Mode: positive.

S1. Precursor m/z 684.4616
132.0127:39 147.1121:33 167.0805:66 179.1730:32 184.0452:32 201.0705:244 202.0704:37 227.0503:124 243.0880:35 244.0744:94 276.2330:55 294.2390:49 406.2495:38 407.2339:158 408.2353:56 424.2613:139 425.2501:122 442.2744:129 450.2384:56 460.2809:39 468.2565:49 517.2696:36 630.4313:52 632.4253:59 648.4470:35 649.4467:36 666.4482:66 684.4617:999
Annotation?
Mass differences fit H2O to 666.4482, 3 H2O to 630.4313. Fragments with one fitting formula: 147.1121 C6H15N2O2+. Retention time: 296 s.

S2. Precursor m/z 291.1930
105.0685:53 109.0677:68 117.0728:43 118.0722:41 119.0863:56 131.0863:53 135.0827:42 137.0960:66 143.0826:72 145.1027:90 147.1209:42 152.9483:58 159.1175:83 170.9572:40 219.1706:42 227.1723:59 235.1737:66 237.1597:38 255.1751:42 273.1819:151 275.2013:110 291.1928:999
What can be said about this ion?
Tentative composition C16H28NaO3+. Retention time: 297 s.

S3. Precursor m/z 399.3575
100.1126:19 109.1034:11 138.0909:31 170.1157:30 173.0295:14 183.1856:90[C11H23N2+] 184.1904:12 185.1333:19 188.0516:83 205.0813:18 214.1483:16 239.1764:27 239.2343:17 296.2055:11 296.2951:999[C19H38NO+] 297.2972:183 297.7151:22 298.3012:68 383.2439:23 383.7388:17 399.3581:101[C23H47N2O3+ (precursor)]
Annotation?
[M+H]+ of C23H46N2O3; probably pendecamaine, CCCCCCCCCCCCCCCC(=O)NCCC[N+](C)(C)CC(=O)[O-] or a near isomer. Likely class: Carboxylic acids and derivatives. Retention time: 299 s.
Ranked candidates for C23H46N2O3 [M+H]+: pendecamaine, CCCCCCCCCCCCCCCC(=O)NCCC[N+](C)(C)CC(=O)[O-] 0.79; something else 0.21

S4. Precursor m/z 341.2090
146.0985:46 155.0872:76 171.1159:45[C13H15+] 173.1252:62 183.1246:44 301.2207:111 302.2112:47 323.1967:456[C20H28NaO2+] 324.2079:79[C20H29NaO2+•] 339.1906:123 341.2077:999[C20H30NaO3+ (precursor)]
Annotation?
Tentatively (Ent-7alpha)-7-Hydroxy-8(14),15-pimaradien-19-oic acid, C=CC1(C)C=C2C(O)CC3C(C)(C(=O)O)CCCC3(C)C2CC1 (C20H30O3, [M+Na]+). Retention time: 310 s.
Ranked candidates for C20H30O3 [M+Na]+: (Ent-7alpha)-7-Hydroxy-8(14),15-pimaradien-19-oic acid, C=CC1(C)C=C2C(O)CC3C(C)(C(=O)O)CCCC3(C)C2CC1 0.57; something else 0.43

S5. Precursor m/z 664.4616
121.0694:80 133.0859:242[C6H13O3+] 147.0816:163 210.1171:50 211.1275:48 233.1899:297[C16H25O+] 245.1136:49 275.2429:55 276.2623:45 277.2154:144[C18H29O2+] 333.2006:70 349.2091:44 357.2072:92[C22H29O4+] 371.1594:97 647.4317:255[C34H63O11+] 648.4384:113 649.4551:106 664.4625:999[C34H66NO11+ (precursor)]
Best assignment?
Tentative composition C34H66NO11+. Retention time: 322 s.
Ranked candidates for C34H62O11 [M+NH4]+: CC(C)(C)c1ccc(OCCOCCOCCOCCOCCOCCOCCOCCOCCOCCO)c(C(C)(C)C)c1 0.17; CCCCCCCCc1ccc(OCCOCCOCCOCCOCCOCCOCCOCCOCCOCCO)cc1 0.06; something else 0.77

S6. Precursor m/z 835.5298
147.1107:15 303.1706:15 307.1946:14 309.2177:52[C20H30NaO+] 310.2289:37 367.2241:131 368.2292:33 369.2397:627 370.2430:250 371.2440:33 427.2439:87 428.2448:19 429.2610:999 430.2660:290 431.2718:56 835.5247:29[C48H76NaO10+ (precursor)]
What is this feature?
Tentative composition C48H76NaO10+. Retention time: 391 s.

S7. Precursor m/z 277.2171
91.0552:38[C7H7+] 95.0853:60[C7H11+] 105.0705:69[C8H9+] 107.0865:116[C8H11+] 109.1011:43[C8H13+] 119.0851:62[C9H11+] 121.1014:155[C9H13+] 131.0858:44[C10H11+] 133.1017:82[C10H13+] 135.1170:114[C10H15+] 136.1195:33 147.1166:85[C11H15+] 149.1316:132[C11H17+] 161.1318:39[C12H17+] 163.1478:147[C12H19+] 164.1535:32 175.1113:69[C12H15O+] 175.1472:88[C13H19+] 177.1629:43[C13H21+] 181.1209:69[C11H17O2+] 193.1208:47 195.1364:55 207.1366:55[C13H19O2+] 221.1537:89[C14H21O2+] 235.1680:53[C15H23O2+] 241.1948:41[C18H25+] 259.2047:110[C18H27O+] 277.2167:999[C18H29O2+ (precursor)]
Annotation?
Ion formula C18H29O2+; adduct and structure open. This scan alone may not settle the call. Retention time: 413 s.

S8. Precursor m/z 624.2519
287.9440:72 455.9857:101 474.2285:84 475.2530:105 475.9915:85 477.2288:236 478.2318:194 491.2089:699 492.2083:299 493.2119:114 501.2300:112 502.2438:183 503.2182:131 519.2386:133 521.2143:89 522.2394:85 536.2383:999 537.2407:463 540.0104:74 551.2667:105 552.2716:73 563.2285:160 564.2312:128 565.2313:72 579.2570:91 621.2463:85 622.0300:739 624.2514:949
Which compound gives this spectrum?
Mass differences fit C2H4O2 to 564.2312, C5H8O4 to 492.2083. Retention time: 482 s.

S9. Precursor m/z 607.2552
446.2120:45[C31H28NO2+] 473.1962:62 474.2004:42[C27H28N3O5+] 475.2144:142[C30H27N4O2+] 476.2242:109[C32H30NO3+] 477.2245:47 479.2544:57[C31H33N3O2+•] 485.2190:48 487.2115:76 488.2280:52[C29H32N2O5+•] 490.2234:52[C29H32NO6+] 493.2202:43 499.2130:49 501.2241:158[C31H33O6+] 502.2343:167 503.2483:51[C34H33NO3+•] 504.2456:42 519.2388:73[C32H31N4O3+] 520.2626:43[C33H34N3O3+] 545.2213:60[C33H29N4O4+] 546.2233:48[C33H30N4O4+•] 547.2324:357[C33H31N4O4+] 548.2390:214 549.2476:58[C33H33N4O4+] 550.2535:67[C33H34N4O4+•] 559.2413:49 605.2356:276 607.2562:999[C35H35N4O6+ (precursor)]
Which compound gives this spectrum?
Tentative composition C35H35N4O6+. Retention time: 486 s.

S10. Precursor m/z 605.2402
325.2126:107 471.2230:38 473.2309:43 474.2350:43 484.2276:46[C34H30NO2+] 485.1919:56[C28H27N3O5+•] 485.2299:40 486.2038:76 490.2404:49[C33H32NO3+] 498.1963:63[C33H26N2O3+•] 499.2124:81 500.2202:223 501.2300:340 502.2336:139 522.2258:43[C33H32NO5+] 527.2091:51[C33H27N4O3+] 528.2150:68 529.2217:205[C33H29N4O3+] 530.2263:72 531.2019:41[C32H27N4O4+] 531.2332:68 532.2126:58[C34H30NO5+] 546.2158:40[C34H30N2O5+•] 547.2346:60[C33H31N4O4+] 548.2415:74[C33H32N4O4+•] 550.2166:44 603.2228:208 605.2395:999[C35H33N4O6+ (precursor)]
Identity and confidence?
Ion C35H33N4O6+, likely [M+H]+ of C35H32N4O6; structure open. Likely class: Tetrapyrroles and derivatives. This scan alone may not settle the call. Retention time: 489 s.

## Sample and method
Species: Cyanobacteria
MS platform: maXis
Study design: A library of fractions from cyanobacterial collections was profiled by LC-MS/MS for natural product discovery on plates 32, 33 and 34. Runs are fractions of different collections plus solvent blanks; no experimental groups are compared.
Data set: Cyanobacteria Plate 32 33 34
